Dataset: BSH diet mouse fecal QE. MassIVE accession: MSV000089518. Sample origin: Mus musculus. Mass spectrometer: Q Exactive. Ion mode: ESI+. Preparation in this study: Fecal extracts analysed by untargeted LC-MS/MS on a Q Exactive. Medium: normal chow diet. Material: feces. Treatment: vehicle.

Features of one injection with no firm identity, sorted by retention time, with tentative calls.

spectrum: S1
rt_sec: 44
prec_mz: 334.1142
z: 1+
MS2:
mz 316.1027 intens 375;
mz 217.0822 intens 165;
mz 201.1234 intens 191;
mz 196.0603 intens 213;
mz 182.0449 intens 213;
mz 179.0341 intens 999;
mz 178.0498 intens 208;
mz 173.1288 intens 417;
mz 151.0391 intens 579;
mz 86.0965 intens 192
C13H20NO9+; most likely C13H19NO9 as [M+H]+. No structure assigned.
Peaks:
  316.1027: C13H18NO8+
  196.0603: C9H10NO4+
  182.0449: C8H8NO4+
  179.0341: C9H7O4+
  178.0498: C9H8NO3+
  151.0391: C8H7O3+
  86.0965: C5H12N+
Structure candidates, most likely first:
  5-N-Acetyl-9-O-acetyl-2-deoxy-2,3-didehydro-neuraminic acid, CC(=O)NC1C(O)C=C(C(=O)O)OC1C(O)C(O)COC(C)=O as [M+H]+ (15%)
  N-Acetyl-9-O-acetylneuraminic acid, CC(=O)NC1C(O)CC(O)(C(=O)O)OC1C(O)C(O)COC(C)=O as [M+H-H2O]+ (9%)
  CC(=O)NC1C(O)CC2(OC(C)=O)OC1C(C(O)CO)OC2=O as [M+H]+ (4%)
  CC(=O)NC1C(O)CC2(O)OC1C(C(O)COC(C)=O)OC2=O as [M+H]+ (3%)
  not listed (69%)

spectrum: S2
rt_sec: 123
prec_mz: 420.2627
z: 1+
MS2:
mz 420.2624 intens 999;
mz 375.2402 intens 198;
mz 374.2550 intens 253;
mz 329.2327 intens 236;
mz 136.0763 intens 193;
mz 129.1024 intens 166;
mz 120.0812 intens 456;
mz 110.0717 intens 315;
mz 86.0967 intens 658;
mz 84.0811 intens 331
Neutral losses: CH3NO to 375.2402. By mass alone: 136.0763 C8H10NO+, 129.1024 C6H13N2O+, 120.0812 C8H10N+, 110.0717 C5H8N3+, 86.0967 C5H12N+, 84.0811 C5H10N+. Commonly read as 136.0763 (tyrosine immonium), 120.0812 (phenylalanine immonium), 110.0717 (histidine immonium), though other structures fit. No confident formula. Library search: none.

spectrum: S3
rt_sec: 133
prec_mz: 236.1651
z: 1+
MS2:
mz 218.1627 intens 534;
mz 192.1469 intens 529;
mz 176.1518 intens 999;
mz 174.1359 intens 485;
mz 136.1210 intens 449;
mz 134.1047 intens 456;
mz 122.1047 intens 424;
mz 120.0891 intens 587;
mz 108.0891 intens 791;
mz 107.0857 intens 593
By mass alone: 107.0857 C8H11+. No confident formula. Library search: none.

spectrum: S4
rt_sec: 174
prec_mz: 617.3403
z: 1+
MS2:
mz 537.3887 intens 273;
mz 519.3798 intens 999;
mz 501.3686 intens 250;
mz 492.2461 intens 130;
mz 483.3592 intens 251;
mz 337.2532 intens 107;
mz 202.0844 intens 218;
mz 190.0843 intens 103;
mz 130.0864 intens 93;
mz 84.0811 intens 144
By mass alone: 130.0864 C6H12NO2+, 84.0811 C5H10N+. No confident formula. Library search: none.

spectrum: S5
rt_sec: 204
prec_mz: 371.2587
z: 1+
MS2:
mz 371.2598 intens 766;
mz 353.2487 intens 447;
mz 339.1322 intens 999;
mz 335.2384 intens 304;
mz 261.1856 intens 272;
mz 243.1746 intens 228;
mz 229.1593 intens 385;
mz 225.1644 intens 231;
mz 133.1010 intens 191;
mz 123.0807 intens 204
C24H35O3+; most likely C24H38O5 as [M+H-2H2O]+. No structure assigned. Class: Steroids and steroid derivatives.
Peaks:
  371.2598: C24H35O3+ (precursor)
  353.2487: C24H33O2+
  335.2384: C24H31O+
  261.1856: C17H25O2+
  243.1746: C17H23O+
  229.1593: C16H21O+
  225.1644: C17H21+
  133.1010: C10H13+
  123.0807: C8H11O+

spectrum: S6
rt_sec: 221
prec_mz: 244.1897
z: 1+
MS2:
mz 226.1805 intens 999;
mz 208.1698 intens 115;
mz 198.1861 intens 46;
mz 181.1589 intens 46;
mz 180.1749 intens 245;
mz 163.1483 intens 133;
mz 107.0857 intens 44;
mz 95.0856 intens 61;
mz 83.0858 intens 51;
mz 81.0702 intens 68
By mass alone: 95.0856 C7H11+, 83.0858 C6H11+, 81.0702 C6H9+. No confident formula. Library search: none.

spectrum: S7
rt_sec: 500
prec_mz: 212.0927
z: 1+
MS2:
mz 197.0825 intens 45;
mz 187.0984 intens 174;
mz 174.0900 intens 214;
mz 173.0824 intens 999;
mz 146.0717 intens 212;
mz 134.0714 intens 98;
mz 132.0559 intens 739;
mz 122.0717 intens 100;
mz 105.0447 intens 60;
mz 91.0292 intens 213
By mass alone: 173.0824 C9H9N4+, 146.0717 C8H8N3+, 134.0714 C7H8N3+, 132.0559 C7H6N3+, 122.0717 C6H8N3+, 105.0447 C6H5N2+, 91.0292 C5H3N2+. No confident formula. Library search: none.
